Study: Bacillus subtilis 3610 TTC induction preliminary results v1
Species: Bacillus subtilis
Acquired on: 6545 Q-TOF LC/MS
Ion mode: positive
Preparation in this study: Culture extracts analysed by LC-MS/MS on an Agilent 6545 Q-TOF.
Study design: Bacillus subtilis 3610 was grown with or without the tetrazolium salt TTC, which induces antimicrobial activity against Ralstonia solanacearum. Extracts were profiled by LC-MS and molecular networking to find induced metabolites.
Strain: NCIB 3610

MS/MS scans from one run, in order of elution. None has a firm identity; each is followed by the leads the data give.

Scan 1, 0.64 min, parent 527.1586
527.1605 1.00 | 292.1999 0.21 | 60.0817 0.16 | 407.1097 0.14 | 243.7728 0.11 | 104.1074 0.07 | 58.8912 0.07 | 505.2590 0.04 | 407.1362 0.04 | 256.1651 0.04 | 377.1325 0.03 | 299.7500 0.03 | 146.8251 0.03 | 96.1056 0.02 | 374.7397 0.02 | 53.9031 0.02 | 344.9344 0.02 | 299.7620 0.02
No confident match or formula.

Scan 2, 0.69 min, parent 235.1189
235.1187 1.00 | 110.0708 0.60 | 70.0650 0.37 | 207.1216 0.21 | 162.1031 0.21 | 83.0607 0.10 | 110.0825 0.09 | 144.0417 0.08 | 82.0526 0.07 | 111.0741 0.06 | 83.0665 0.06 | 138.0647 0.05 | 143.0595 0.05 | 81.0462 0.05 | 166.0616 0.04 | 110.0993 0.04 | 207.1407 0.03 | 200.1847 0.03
[M+H]+ of C11H14N4O2; best candidate, uncertain: Cyclo(his-pro), O=C1C(Cc2cnc[nH]2)N=C(O)C2CCCN12. Class: Carboxylic acids and derivatives. A better scan would help confirm this. (p = 0.58).
Peak formulas, by exact mass: m/z 70.0650 C4H8N+; m/z 83.0607 C4H7N2+; m/z 110.0708 C5H8N3+; m/z 143.0595 C9H7N2+ (loss of C2H8N2O2); m/z 162.1031 C9H12N3+ (loss of C2H3NO2); m/z 166.0616 C7H8N3O2+ (loss of C4H7N); m/z 235.1187 C11H15N4O2+ precursor
Structure candidates for C11H14N4O2 [M+H]+, most likely first: 58% Cyclo(his-pro), O=C1C(Cc2cnc[nH]2)N=C(O)C2CCCN12; 42% something else

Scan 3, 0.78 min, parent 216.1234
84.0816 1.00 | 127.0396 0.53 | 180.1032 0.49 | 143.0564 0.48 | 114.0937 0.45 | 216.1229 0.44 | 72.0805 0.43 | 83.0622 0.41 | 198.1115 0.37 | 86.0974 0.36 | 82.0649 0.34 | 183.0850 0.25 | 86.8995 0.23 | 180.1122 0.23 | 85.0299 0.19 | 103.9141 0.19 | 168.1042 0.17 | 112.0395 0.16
Ion formula C10H18NO4+; adduct and structure open.
